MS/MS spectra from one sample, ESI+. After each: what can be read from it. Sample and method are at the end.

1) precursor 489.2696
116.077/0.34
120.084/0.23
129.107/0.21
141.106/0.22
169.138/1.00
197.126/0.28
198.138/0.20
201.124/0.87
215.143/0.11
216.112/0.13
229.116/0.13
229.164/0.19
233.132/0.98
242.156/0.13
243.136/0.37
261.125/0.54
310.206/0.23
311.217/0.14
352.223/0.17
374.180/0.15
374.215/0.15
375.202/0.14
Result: Best ion formula, uncertain: C21H38N5O8+. The selected precursor is its M+1 isotope peak. (p = 0.68). RT 3.1 min.

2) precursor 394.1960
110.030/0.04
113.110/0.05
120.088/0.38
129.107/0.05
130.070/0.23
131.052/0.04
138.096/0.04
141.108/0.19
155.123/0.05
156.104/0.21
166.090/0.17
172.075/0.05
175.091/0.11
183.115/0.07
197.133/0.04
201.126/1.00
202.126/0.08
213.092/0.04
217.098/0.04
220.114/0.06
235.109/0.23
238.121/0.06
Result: C19H28N3O6+; most likely C19H27N3O6 as [M+H]+. No structure assigned. RT 3.1 min.

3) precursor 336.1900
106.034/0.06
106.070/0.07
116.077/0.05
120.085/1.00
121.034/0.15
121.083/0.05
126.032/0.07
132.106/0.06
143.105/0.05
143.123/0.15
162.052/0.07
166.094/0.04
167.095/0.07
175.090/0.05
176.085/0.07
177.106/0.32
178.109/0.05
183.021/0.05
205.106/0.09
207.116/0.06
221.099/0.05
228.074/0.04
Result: C17H26N3O4+; most likely C17H25N3O4 as [M+H]+. No structure assigned. Much of the strong signal is not assigned to this ion. RT 3.2 min.

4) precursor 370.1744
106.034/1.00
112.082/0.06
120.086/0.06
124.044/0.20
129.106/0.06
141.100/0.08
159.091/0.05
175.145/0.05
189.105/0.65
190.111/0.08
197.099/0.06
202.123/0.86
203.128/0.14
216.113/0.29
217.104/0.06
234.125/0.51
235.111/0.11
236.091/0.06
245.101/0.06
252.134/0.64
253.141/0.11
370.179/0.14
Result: C20H24N3O4+; most likely C20H23N3O4 as [M+H]+. No structure assigned. (p = 0.86). RT 3.2 min.
Peaks: 370.179 precursor; 252.134 C12H18N3O3+ loss of C8H6O; 236.091 C12H14NO4+ loss of C8H10N2; 235.111 C17H15O+ loss of C3H9N3O3; 216.113 C12H14N3O+ loss of C8H10O3; 202.123 C13H16NO+ loss of C7H8N2O3; 159.091 C10H11N2+

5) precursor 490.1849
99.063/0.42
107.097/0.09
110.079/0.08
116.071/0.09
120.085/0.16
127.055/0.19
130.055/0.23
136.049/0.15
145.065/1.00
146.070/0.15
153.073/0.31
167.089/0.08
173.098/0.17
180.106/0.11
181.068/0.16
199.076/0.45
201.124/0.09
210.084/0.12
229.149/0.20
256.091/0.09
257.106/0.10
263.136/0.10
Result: Fragments with one fitting formula: 116.071 C5H10NO2+. No formula scored well. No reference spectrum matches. RT 3.3 min.

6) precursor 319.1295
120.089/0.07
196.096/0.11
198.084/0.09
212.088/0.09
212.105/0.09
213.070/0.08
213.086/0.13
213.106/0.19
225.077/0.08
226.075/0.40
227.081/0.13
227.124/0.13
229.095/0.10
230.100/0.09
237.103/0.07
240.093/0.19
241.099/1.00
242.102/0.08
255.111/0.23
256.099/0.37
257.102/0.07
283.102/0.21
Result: C16H19N2O5+; most likely C16H18N2O5 as [M+H]+. No structure assigned. (p = 0.88). RT 3.3 min.
Peaks: 255.111 C15H15N2O2+ loss of CH2O2 + H2O; 241.099 C14H13N2O2+ loss of C2H6O3; 237.103 C15H13N2O+ loss of CH6O4; 230.100 C10H16NO5+ loss of C6H3N; 213.086 C9H13N2O4+ loss of C7H6O; 212.105 C14H14NO+ loss of C2H5NO4; 196.096 C10H14NO3+ loss of C6H5NO2
Possible structures for C16H18N2O5 [M+H]+ (probability): C=CC1=C(C)C(O)(C=C2NC(=O)C(CCC(=O)O)=C2C)NC1=O, p=9%; C=CC1=C(C)C(=O)NC1(O)C=C1NC(=O)C(CCC(=O)O)=C1C, p=8%; C=CC1=C(C)C(=O)NC1=CC1(O)NC(=O)C(CCC(=O)O)=C1C, p=5%; not listed, p=78%

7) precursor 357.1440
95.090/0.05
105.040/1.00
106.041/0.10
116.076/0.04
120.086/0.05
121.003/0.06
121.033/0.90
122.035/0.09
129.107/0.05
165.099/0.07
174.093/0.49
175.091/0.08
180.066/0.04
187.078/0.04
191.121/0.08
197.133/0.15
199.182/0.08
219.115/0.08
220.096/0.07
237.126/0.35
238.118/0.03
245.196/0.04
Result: The ion is C19H21N2O5+. A better scan would help confirm this. Much of the strong signal is not assigned to this ion. RT 3.4 min.

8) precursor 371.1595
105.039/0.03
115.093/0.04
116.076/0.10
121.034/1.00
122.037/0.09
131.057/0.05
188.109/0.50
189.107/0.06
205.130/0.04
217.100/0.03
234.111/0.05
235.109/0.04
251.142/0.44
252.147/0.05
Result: Best ion formula, uncertain: C20H23N2O5+. A better scan would help confirm this. Much of the strong signal is not assigned to this ion. RT 3.5 min.

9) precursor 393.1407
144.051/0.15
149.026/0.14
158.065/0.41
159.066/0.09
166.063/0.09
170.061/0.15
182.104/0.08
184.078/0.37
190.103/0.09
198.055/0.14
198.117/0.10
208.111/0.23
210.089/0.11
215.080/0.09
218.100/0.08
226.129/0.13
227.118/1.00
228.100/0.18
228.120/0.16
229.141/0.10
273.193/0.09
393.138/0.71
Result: Best ion formula, uncertain: C20H22N2NaO5+. Another ion of the same compound would help confirm this. (p = 0.64). RT 3.5 min.
Peaks: 393.138 precursor; 227.118 C14H15N2O+ loss of C6H7NaO4; 198.055 C12H8NO2+ loss of C8H14NNaO3; 170.061 C11H8NO+

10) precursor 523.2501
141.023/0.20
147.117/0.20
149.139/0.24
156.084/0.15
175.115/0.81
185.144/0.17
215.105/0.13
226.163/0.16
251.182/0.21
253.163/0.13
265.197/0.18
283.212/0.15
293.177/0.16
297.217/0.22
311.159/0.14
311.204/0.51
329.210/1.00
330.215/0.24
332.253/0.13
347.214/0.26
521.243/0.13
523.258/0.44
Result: Fragments with one fitting formula: 149.139 C5H17N4O+, 147.117 C11H15+. No formula scored well. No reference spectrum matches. RT 3.5 min.

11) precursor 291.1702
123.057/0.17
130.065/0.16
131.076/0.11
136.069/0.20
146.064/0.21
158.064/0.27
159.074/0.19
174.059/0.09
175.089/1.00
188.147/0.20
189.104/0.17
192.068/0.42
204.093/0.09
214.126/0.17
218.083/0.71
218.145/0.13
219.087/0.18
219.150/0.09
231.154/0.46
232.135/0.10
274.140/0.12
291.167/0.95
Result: Best ion formula, uncertain: C16H23N2O3+. Much of the strong signal is not assigned to this ion. RT 3.7 min.

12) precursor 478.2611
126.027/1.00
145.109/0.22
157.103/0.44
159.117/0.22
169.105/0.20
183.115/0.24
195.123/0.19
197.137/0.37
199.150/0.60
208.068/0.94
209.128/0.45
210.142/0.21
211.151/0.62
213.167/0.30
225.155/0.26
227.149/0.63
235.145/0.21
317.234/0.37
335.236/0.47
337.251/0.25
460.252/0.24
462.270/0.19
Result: C26H40NO5S+; most likely C26H43NO7S as [M+H-2H2O]+. No structure assigned. Class: Steroids and steroid derivatives. (p = 0.82). RT 3.8 min.
Peaks: 460.252 C26H38NO4S+ loss of H2O; 337.251 C24H33O+ loss of C2H7NO4S; 335.236 C24H31O+ loss of C2H9NO4S; 213.167 C13H25S+; 211.151 C13H23S+; 199.150 C12H23S+; 197.137 C12H21S+; 195.123 C8H19O5+; 183.115 C14H15+; 169.105 C10H17S+; 159.117 C12H15+; 157.103 C9H17S+

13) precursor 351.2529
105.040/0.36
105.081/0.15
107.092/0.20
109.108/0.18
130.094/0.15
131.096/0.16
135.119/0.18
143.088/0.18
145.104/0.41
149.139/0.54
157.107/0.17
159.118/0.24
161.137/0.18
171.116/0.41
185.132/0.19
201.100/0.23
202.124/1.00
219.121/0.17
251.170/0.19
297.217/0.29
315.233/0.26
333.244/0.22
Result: Best ion formula, uncertain: C21H35O4+. Much of the strong signal is not assigned to this ion. RT 4.0 min.

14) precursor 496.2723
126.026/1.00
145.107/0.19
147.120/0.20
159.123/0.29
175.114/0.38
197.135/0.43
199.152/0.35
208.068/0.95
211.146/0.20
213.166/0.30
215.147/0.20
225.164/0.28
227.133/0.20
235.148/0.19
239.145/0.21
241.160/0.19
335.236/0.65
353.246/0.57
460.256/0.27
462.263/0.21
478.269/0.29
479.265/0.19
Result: C26H42NO6S+; most likely C26H41NO6S as [M+H]+. No structure assigned. Class: Steroids and steroid derivatives. (p = 0.76). RT 4.1 min.
Peaks: 353.246 C24H33O2+ loss of C2H9NO4S; 335.236 C24H31O+ loss of C2H11NO5S; 239.145 C14H23OS+; 235.148 C18H19+; 225.164 C17H21+; 215.147 C12H23OS+; 213.166 C13H25S+; 211.146 C16H19+; 199.152 C12H23S+; 197.135 C12H21S+; 175.114 C9H19OS+; 147.120 C8H19S+
Possible structures (probability): 7-oxo-taurodeoxycholate, CC(CCC(=O)NCCS(=O)(=O)O)C1CCC2C3C(=O)CC4CC(O)CCC4(C)C3CC(O)C12C as [M+H-H2O]+, p=7%; CC(CCC(=O)NCCS(=O)(=O)O)C1CCC2C3C=CC4CC(=O)CCC4(C)C3CC(O)C12C as [M+H]+ (in silico), p=4%; not listed, p=89%

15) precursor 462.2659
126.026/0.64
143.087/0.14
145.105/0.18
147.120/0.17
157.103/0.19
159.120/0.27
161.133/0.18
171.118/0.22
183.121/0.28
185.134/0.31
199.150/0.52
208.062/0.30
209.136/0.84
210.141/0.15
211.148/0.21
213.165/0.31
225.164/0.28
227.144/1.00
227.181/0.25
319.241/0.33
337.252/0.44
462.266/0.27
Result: Best ion formula, uncertain: C26H40NO4S+. (p = 0.64). RT 4.2 min.
Peaks: 462.266 precursor; 319.241 C24H31+ loss of C2H9NO4S; 225.164 C17H21+; 211.148 C16H19+; 209.136 C13H21S+; 208.062 C7H14NO4S+; 183.121 C11H19S+; 171.118 C13H15+; 161.133 C12H17+; 159.120 C9H19S+; 157.103 C9H17S+; 147.120 C8H19S+; 145.105 C8H17S+; 143.087 C11H11+

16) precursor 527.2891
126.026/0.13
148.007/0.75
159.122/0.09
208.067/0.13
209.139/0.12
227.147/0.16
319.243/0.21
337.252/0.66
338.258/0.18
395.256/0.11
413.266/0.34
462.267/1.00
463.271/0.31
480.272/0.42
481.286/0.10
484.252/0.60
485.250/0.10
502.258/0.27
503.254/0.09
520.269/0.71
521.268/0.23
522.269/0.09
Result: Best ion formula, uncertain: C27H43O10+. A better scan would help confirm this. Much of the strong signal is not assigned to this ion. RT 4.3 min.

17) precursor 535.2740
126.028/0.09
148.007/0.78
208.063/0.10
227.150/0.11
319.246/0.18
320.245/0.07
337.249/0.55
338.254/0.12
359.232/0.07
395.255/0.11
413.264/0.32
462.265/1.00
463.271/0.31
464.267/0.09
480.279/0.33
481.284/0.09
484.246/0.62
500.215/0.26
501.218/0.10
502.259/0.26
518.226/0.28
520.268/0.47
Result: Best ion formula, uncertain: C27H44NaO7S+. Another ion of the same compound would help confirm this. RT 4.3 min.

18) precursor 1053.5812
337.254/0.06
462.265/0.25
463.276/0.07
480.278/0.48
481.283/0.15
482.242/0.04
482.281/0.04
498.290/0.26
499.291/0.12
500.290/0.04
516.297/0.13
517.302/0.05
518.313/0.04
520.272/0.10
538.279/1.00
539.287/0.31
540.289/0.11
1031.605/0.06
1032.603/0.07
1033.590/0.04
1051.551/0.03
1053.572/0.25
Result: The ion is C52H90N2NaO14S2+. RT 4.3 min.

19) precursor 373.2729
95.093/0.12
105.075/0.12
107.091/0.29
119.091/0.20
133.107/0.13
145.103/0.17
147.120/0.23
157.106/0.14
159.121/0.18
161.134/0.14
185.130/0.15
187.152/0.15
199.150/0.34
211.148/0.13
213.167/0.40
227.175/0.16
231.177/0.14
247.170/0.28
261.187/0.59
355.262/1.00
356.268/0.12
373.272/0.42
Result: The ion is C24H37O3+. RT 4.4 min.

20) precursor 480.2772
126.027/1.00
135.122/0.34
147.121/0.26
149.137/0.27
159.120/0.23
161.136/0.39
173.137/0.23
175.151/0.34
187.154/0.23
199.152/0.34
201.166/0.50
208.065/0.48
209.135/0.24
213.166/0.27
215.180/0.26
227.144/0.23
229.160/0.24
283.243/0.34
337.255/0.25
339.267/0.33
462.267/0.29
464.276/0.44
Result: The ion is C26H42NO5S+. Class: Steroids and steroid derivatives. (p = 0.98). RT 4.4 min.
Peaks: 462.267 C26H40NO4S+ loss of H2O; 339.267 C24H35O+ loss of C2H7NO4S; 337.255 C21H37OS+ loss of C5H5NO4; 215.180 C16H23+; 213.166 C13H25S+; 209.135 C13H21S+; 208.065 C7H14NO4S+; 201.166 C12H25S+; 199.152 C12H23S+; 175.151 C10H23S+; 173.137 C10H21S+; 161.136 C9H21S+; 159.120 C9H19S+; 147.121 C8H19S+

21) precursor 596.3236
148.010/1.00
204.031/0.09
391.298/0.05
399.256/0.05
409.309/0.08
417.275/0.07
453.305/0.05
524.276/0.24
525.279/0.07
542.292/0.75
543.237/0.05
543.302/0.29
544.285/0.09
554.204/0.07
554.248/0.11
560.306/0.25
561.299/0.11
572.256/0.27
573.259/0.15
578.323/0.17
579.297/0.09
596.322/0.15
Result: C29H51NNaO8S+; most likely C29H51NO8S as [M+Na]+. No structure assigned. Much of the strong signal is not assigned to this ion. RT 4.5 min.

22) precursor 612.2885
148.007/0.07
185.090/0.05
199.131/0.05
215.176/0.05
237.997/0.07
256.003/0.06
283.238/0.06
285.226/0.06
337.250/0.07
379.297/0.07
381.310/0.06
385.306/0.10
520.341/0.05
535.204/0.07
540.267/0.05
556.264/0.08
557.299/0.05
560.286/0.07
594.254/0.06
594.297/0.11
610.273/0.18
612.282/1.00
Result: No formula scored well. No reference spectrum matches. RT 4.6 min.

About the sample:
Source given for the study: animalia
Instrument: maXis
Preparation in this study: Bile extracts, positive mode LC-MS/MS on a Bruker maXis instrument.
Method: positive mode LC-MS/MS, maXis
Material: bile
Dataset: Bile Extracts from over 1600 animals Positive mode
Tags: Bile Acids, Animals, Bile Salts
